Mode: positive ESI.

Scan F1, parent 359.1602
(359.159,106) C19H23N2O5+ (precursor)
(350.129,70)
(341.164,138)
(325.189,117)
(306.151,114)
(295.096,1000) C18H15O4+ loss of CH8N2O
(277.080,77)
(268.084,448) C15H12N2O3+•
(237.054,100)
(221.068,104) C11H11NO4+•
(200.145,86) C14H18N+ loss of C5H5NO5
(197.123,105)
(183.114,88) C9H15N2O2+ loss of C10H8O3
(167.016,72)
(154.055,87)
(154.016,275)
(141.104,72)
(136.005,291)
(121.996,128)
(116.071,358) C5H10NO2+
(86.098,111) C5H12N+
(70.067,271)
-> Best ion formula, uncertain: C19H23N2O5+. It comes off at 10.6 min.

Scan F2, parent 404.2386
(369.148,83)
(358.140,61)
(294.130,56) C10H20N3O7+ loss of C8H14
(280.082,145)
(273.134,330) C13H21O6+ loss of C5H13N3O
(255.150,104) C16H19N2O+ loss of C2H15NO6
(245.191,161) C17H25O+ loss of CH9N3O6
(245.150,959) C11H21N2O4+ loss of C7H13NO3
(227.139,147) C11H19N2O3+ loss of C7H15NO4
(215.099,64)
(201.129,61) C14H17O+
(199.143,260)
(197.118,137) C11H17O3+
(186.029,89)
(177.058,58)
(132.064,1000)
(104.072,83)
(87.101,61)
(86.097,405) C5H12N+
(86.060,166) C4H8NO+
(70.069,68)
(58.071,58)
-> Best ion formula, uncertain: C18H34N3O7+. It comes off at 10.6 min.

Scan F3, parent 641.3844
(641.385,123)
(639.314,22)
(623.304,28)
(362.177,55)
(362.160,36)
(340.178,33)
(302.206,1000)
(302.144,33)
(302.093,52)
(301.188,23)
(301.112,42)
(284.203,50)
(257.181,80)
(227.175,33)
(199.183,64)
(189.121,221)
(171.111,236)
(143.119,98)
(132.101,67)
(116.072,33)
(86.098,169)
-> Low-mass fragments fit 143.119 C7H15N2O+, 86.098 C5H12N+. Often a marker: 86.098 (leucine or isoleucine immonium); isomers are possible. Formula: undetermined. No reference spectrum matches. It comes off at 10.6 min.

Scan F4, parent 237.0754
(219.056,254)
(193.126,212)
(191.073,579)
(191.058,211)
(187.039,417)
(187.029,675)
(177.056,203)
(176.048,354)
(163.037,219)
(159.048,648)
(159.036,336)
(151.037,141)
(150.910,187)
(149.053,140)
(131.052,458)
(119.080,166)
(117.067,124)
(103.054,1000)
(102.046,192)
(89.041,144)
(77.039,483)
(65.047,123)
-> Ion C12H13O5+, likely [M+H]+ of C12H12O5; structure open. Much of the strong signal is not assigned to this ion. It comes off at 10.6 min.

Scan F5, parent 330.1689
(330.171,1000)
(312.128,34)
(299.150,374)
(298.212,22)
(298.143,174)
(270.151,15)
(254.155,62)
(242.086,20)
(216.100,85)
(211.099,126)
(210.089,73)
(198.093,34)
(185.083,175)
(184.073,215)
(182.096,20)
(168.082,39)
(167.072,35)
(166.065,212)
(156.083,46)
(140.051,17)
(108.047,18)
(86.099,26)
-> Losses from the precursor: CH4O to 298.143. Candidate ion formulas, none certain: C19H24NO4+ 0.84. Under C19H24NO4+: peaks explained: 298.143 C18H20NO3+, 270.151 C17H20NO2+, 254.155 C17H20NO+, 198.093 C13H12NO+, 182.096 C13H12N+, 168.082 C12H10N+, 166.065 C12H8N+. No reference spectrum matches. It comes off at 10.6 min.

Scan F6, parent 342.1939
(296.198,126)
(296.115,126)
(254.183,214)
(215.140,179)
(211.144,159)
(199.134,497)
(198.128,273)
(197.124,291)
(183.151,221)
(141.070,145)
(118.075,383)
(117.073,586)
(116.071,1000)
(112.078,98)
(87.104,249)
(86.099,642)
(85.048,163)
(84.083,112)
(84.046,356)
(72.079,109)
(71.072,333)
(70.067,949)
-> Low-mass fragments fit 141.070 C11H9+, 116.071 C5H10NO2+. Formula: undetermined. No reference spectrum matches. It comes off at 10.6 min.

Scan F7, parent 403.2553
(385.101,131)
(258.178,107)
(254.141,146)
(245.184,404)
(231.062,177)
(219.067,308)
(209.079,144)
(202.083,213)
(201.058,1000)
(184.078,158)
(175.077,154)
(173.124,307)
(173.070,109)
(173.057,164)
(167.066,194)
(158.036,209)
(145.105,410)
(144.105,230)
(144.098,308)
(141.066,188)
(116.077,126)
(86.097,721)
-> Low-mass fragments fit 86.097 C5H12N+. Often a marker: 86.097 (leucine or isoleucine immonium); isomers are possible. Formula: undetermined. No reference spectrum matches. It comes off at 10.6 min.

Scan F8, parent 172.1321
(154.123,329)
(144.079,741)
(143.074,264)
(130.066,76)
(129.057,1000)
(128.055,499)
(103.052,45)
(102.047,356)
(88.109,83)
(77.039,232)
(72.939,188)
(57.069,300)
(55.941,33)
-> Losses from the precursor: H2O to 154.123. Formula: undetermined. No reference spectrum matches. It comes off at 10.6 min.

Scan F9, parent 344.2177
(327.069,104)
(326.149,23)
(245.113,60) C10H17N2O5+ loss of C6H13N
(215.020,28)
(211.046,28)
(199.183,117)
(189.124,366) C8H17N2O3+ loss of C8H13NO2
(185.165,199) C10H21N2O+ loss of C6H9NO4
(167.076,25)
(162.101,41)
(159.084,24)
(156.104,107)
(153.074,32)
(152.060,31)
(128.106,568) C7H14NO+
(119.074,49)
(96.051,25)
(86.097,738) C5H12N+
(72.083,1000)
(70.067,73)
(69.073,106)
(55.059,141)
-> Ion C16H30N3O5+, likely [M+H]+ of C16H29N3O5; structure open. A better scan would help confirm this. It comes off at 10.6 min.

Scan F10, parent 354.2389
(308.139,159)
(280.111,101)
(267.092,74)
(262.128,98)
(256.085,97)
(241.157,1000) C15H19N3+•
(228.102,205)
(223.131,68)
(211.144,88) C11H19N2O2+ loss of C7H13NO2
(195.150,274) C11H19N2O+ loss of C7H13NO3
(194.087,63)
(194.062,63) C13H8NO+ loss of C5H24N2O3
(193.129,84)
(183.147,153)
(144.100,416)
(136.037,238)
(128.104,120)
(116.070,65)
(108.051,63)
(108.041,94)
(98.061,127) C5H8NO+
(70.066,590) C4H8N+
-> Ion C18H32N3O4+, likely [M+H]+ of C18H31N3O4; structure open. It comes off at 10.6 min.

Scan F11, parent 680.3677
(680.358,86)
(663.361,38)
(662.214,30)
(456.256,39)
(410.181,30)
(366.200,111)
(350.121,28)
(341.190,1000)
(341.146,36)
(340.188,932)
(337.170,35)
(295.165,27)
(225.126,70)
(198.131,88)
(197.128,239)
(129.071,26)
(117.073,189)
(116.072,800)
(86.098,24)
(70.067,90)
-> The ion is C32H51N6O10+. What was isolated is the M+1 isotope of that ion. It comes off at 10.6 min.

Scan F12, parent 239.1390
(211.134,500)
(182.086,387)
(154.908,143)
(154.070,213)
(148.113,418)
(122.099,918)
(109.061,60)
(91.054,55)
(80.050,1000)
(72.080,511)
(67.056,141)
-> Low-mass fragments fit 148.113 C10H14N+, 80.050 C5H6N+. Formula: undetermined. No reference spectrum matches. It comes off at 10.7 min.

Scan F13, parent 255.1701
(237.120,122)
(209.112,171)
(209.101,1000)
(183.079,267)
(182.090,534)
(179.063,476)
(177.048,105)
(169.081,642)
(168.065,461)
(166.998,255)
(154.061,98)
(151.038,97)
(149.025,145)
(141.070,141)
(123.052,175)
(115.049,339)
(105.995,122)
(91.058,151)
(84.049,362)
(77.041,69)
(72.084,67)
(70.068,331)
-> Low-mass fragments fit 115.049 C4H7N2O2+. Formula: undetermined. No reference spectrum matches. It comes off at 10.7 min.

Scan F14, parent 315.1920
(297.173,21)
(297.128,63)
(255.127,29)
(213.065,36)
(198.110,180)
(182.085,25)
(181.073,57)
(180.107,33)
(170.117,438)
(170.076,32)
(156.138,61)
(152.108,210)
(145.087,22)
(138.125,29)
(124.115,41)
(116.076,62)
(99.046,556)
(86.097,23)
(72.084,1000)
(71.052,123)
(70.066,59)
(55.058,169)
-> Ion C15H27N2O5+, likely [M+H]+ of C15H26N2O5; structure open. Much of the strong signal is not assigned to this ion. It comes off at 10.7 min.

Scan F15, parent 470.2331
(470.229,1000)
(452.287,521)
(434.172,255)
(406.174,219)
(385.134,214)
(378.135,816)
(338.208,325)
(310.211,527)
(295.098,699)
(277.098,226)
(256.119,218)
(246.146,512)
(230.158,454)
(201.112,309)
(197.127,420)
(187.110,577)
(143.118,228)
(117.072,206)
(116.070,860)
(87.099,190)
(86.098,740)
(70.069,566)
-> Low-mass fragments fit 116.070 C5H10NO2+. Formula: undetermined. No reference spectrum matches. It comes off at 10.7 min.

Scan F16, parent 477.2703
(475.673,86)
(433.205,82)
(431.193,163)
(415.241,107)
(385.149,77)
(384.168,231) C21H24N2O5+•
(380.223,205)
(358.226,123) C21H30N2O3+•
(358.206,236)
(358.183,75)
(302.151,137) C16H20N3O3+ loss of C8H17NO3
(283.115,66)
(245.126,932) C9H17N4O4+
(233.172,60)
(233.159,210)
(225.113,98)
(217.129,1000) C8H17N4O3+
(209.063,76)
(169.071,68) C5H13O6+
(120.082,122) C8H10N+
(86.096,128) C5H12N+
(70.067,307)
-> Best ion formula, uncertain: C24H37N4O6+. Likely class: Polypeptides. It comes off at 10.7 min.

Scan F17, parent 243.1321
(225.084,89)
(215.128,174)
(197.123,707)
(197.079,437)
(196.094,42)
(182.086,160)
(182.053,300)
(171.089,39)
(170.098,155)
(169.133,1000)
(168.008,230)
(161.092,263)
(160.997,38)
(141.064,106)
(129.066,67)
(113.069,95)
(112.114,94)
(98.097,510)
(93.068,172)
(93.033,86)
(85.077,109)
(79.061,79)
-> Losses from the precursor: C2H2O3 to 169.133. Low-mass fragments fit 161.092 C6H13N2O3+, 129.066 C5H9N2O2+, 98.097 C6H12N+, 85.077 C4H9N2+. Formula: undetermined. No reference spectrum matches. It comes off at 10.7 min.

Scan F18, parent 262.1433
(244.134,126) C15H18NO2+ loss of H2O
(216.139,30)
(198.077,28)
(198.044,113)
(189.096,83)
(184.069,82)
(170.065,183)
(153.066,99)
(142.065,120) C10H8N+ loss of C5H12O3
(119.080,22)
(115.060,65)
(107.049,83) C7H7O+ loss of C8H13NO2
(96.045,1000) C5H6NO+ loss of C10H14O2
(91.069,77)
(91.056,38)
(84.961,37)
(77.040,35)
(70.065,42) C4H8N+ loss of C11H12O3
(69.071,67) C5H9+ loss of C10H11NO3
(69.037,33)
(57.074,205)
(55.020,30)
-> Ion C15H20NO3+, likely [M+H]+ of C15H19NO3; structure open. It comes off at 10.7 min.

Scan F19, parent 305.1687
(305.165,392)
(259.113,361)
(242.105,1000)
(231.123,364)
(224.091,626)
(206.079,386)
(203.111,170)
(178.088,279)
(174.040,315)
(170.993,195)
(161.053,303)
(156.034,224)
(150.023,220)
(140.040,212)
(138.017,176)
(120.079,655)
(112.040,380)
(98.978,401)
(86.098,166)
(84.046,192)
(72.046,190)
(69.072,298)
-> Low-mass fragments fit 84.046 C4H6NO+. Often a marker: 84.046 (glutamate or glutamine fragment); isomers are possible. Formula: undetermined. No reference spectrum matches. It comes off at 10.7 min.

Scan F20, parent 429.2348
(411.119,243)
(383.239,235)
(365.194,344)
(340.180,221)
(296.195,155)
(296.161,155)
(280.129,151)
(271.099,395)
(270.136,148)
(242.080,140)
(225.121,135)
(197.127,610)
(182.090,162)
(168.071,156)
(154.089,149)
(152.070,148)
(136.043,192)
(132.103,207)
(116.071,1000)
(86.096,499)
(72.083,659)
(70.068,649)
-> Low-mass fragments fit 116.071 C5H10NO2+, 86.096 C5H12N+. Often a marker: 86.096 (leucine or isoleucine immonium); isomers are possible. Formula: undetermined. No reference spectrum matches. It comes off at 10.7 min.

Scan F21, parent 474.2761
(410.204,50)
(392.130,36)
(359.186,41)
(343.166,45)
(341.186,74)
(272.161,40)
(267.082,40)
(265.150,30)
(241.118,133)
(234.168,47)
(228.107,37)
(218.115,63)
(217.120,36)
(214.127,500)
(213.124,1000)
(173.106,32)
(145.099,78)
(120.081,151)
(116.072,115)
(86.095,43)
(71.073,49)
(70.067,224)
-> Low-mass fragments fit 120.081 C8H10N+, 116.072 C5H10NO2+. Often a marker: 120.081 (phenylalanine immonium); isomers are possible. Formula: undetermined. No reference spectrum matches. It comes off at 10.7 min.

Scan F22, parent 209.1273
(209.129,86) C11H17N2O2+ (precursor)
(181.130,160)
(167.119,154) C9H15N2O+ loss of C2H2O
(163.106,68)
(149.108,218) C9H13N2+ loss of C2H4O2
(139.123,125) C8H15N2+ loss of C3H2O2
(122.095,1000)
(120.093,87)
(114.092,71) C6H12NO+ loss of C5H5NO
(108.043,269)
(105.068,81)
(105.020,122)
(96.043,65)
(80.050,477) C5H6N+ loss of C6H11NO2
(79.056,65)
(77.038,81) C6H5+ loss of C5H12N2O2
(72.081,742) C4H10N+ loss of C7H7NO2
(72.042,136)
(70.068,132)
(68.052,93)
(65.042,123)
(60.048,62)
-> Best ion formula, uncertain: C11H17N2O2+. A better scan would help confirm this. It comes off at 10.7 min.

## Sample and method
Source given for the study: vinegar
Instrument: Agilent 5977B,  TripleTOF5600
Sample: material: commercial vinegar
Title: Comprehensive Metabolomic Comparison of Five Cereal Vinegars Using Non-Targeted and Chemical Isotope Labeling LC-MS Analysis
